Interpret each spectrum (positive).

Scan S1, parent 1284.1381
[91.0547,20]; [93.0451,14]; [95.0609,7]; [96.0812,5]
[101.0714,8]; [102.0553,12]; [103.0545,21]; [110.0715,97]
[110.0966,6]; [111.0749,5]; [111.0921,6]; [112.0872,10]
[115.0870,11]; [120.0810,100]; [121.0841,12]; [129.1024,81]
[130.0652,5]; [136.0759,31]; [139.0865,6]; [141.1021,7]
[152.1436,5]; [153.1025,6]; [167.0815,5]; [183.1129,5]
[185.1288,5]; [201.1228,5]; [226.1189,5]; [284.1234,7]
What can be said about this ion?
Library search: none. Formula: undetermined. Small ions: 120.0810 C8H10N+, 110.0715 C5H8N3+, 103.0545 C8H7+, 93.0451 C5H5N2+, 91.0547 C7H7+. Retention time: 6.1 min.

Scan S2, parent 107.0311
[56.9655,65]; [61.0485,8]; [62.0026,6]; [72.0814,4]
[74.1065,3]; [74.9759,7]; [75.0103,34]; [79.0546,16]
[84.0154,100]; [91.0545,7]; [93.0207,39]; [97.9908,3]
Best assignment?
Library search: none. Formula: undetermined. Retention time: 6.3 min.

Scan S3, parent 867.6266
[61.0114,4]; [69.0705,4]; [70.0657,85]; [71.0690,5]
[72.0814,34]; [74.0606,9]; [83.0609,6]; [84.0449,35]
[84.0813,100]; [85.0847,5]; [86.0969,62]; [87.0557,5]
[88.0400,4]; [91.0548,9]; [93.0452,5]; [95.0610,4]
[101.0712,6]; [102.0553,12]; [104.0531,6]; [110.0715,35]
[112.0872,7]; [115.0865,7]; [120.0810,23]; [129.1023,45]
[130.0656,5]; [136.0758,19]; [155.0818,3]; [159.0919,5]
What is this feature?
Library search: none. Formula: undetermined. Small ions: 110.0715 C5H8N3+, 86.0969 C5H12N+, 84.0813 C5H10N+, 84.0449 C4H6NO+, 70.0657 C4H8N+. Retention time: 6.1 min.

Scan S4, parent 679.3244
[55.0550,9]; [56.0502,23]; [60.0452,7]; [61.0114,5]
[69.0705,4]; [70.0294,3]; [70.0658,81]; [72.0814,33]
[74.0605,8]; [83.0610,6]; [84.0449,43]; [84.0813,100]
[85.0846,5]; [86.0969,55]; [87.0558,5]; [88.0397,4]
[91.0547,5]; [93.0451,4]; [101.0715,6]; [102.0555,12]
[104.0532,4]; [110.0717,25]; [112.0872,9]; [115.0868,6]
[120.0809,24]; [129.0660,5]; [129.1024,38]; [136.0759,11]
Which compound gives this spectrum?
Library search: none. Formula: undetermined. Small ions: 86.0969 C5H12N+, 84.0813 C5H10N+, 84.0449 C4H6NO+, 72.0814 C4H10N+, 70.0658 C4H8N+. Retention time: 6.1 min.

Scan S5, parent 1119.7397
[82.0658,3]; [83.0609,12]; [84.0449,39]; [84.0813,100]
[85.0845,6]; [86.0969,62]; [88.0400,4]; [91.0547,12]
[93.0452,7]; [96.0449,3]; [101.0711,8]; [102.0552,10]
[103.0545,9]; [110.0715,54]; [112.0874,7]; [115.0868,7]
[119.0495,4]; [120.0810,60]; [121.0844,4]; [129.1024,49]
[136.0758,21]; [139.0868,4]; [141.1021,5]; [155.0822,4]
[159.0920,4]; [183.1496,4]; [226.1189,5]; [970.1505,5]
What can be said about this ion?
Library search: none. Formula: undetermined. Small ions: 120.0810 C8H10N+, 110.0715 C5H8N3+, 86.0969 C5H12N+, 84.0813 C5H10N+, 84.0449 C4H6NO+. Retention time: 6.1 min.

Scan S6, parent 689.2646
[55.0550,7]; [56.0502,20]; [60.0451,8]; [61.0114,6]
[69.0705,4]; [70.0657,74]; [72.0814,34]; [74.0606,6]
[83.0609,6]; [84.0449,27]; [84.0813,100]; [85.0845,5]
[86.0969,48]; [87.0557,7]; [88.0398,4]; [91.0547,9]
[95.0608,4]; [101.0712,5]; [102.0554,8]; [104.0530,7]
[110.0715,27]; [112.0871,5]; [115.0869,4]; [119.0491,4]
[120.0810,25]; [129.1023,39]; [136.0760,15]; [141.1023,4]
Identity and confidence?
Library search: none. Formula: undetermined. Small ions: 110.0715 C5H8N3+, 86.0969 C5H12N+, 84.0813 C5H10N+, 72.0814 C4H10N+, 70.0657 C4H8N+. Retention time: 6.0 min.

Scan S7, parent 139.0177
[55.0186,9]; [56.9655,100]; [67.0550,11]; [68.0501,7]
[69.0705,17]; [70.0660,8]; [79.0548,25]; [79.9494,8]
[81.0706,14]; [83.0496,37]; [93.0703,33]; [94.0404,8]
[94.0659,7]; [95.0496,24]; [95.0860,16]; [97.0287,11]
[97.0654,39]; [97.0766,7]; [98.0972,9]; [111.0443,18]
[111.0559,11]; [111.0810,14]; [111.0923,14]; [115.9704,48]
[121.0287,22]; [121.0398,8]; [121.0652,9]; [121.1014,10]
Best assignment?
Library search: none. Formula: undetermined. Retention time: 7.5 min.

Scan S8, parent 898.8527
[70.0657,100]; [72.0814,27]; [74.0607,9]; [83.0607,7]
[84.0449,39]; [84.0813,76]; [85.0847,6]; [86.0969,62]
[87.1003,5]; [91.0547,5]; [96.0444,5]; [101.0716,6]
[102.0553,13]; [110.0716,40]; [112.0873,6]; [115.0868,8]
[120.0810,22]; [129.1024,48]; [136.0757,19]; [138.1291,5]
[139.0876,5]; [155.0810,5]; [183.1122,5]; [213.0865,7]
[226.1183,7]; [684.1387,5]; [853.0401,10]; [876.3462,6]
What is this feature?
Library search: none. Formula: undetermined. Small ions: 110.0716 C5H8N3+, 86.0969 C5H12N+, 84.0813 C5H10N+, 84.0449 C4H6NO+, 70.0657 C4H8N+. Retention time: 6.2 min.

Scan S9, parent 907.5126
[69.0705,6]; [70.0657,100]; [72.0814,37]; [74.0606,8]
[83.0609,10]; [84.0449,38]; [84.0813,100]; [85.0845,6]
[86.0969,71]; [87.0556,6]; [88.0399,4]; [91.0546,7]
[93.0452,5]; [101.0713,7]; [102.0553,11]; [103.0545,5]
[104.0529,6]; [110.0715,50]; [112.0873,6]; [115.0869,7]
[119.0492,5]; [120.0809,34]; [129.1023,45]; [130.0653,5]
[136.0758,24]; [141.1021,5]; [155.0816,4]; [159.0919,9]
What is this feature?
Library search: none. Formula: undetermined. Small ions: 110.0715 C5H8N3+, 86.0969 C5H12N+, 84.0813 C5H10N+, 84.0449 C4H6NO+, 70.0657 C4H8N+. Retention time: 6.0 min.

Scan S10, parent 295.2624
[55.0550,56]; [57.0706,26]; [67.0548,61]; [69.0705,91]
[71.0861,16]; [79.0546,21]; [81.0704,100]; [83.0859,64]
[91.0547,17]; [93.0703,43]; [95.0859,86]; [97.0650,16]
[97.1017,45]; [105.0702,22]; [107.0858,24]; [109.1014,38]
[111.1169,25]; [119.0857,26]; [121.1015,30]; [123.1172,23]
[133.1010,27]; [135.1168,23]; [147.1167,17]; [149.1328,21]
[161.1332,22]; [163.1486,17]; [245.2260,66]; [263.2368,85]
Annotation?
Tentatively the lipid FA 18:1;O methyl ester (C19H36O3, [M+H-H2O]+). (p = 0.66). Retention time: 6.6 min.

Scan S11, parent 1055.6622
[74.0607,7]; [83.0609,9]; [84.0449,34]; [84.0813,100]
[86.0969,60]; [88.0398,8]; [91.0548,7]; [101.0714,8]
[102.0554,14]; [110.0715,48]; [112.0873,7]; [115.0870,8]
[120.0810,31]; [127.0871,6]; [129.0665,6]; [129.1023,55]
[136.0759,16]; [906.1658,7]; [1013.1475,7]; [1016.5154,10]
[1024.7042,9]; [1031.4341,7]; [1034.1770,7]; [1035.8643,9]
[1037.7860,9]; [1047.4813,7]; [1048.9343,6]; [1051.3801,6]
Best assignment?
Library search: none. Formula: undetermined. Small ions: 120.0810 C8H10N+, 110.0715 C5H8N3+, 86.0969 C5H12N+, 84.0813 C5H10N+, 84.0449 C4H6NO+. Retention time: 6.1 min.

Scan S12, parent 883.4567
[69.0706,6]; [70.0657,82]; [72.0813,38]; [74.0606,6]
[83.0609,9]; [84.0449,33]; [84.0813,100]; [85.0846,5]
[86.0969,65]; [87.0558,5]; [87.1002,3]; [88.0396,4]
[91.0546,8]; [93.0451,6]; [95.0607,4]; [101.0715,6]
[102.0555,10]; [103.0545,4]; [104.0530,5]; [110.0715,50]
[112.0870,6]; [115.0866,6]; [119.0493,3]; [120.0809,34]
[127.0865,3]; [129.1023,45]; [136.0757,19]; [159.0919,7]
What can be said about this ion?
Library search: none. Formula: undetermined. Small ions: 110.0715 C5H8N3+, 86.0969 C5H12N+, 84.0813 C5H10N+, 72.0813 C4H10N+, 70.0657 C4H8N+. Retention time: 6.0 min.

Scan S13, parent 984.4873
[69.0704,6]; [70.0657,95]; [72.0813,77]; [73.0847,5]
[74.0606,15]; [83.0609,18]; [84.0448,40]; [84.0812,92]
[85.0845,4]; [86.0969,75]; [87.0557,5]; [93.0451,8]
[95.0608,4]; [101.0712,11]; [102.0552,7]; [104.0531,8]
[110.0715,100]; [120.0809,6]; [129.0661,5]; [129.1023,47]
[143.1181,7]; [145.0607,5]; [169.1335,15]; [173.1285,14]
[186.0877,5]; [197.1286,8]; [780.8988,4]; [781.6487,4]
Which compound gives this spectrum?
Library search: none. Formula: undetermined. Small ions: 110.0715 C5H8N3+, 86.0969 C5H12N+, 84.0812 C5H10N+, 72.0813 C4H10N+, 70.0657 C4H8N+. Retention time: 6.2 min.

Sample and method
Sample origin: Golden Syrian hamster
Mass spectrometer: Q Exactive Plus
Treatment: no antibiotics
Method: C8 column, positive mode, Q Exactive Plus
Health: uninfected
Material: gut
Data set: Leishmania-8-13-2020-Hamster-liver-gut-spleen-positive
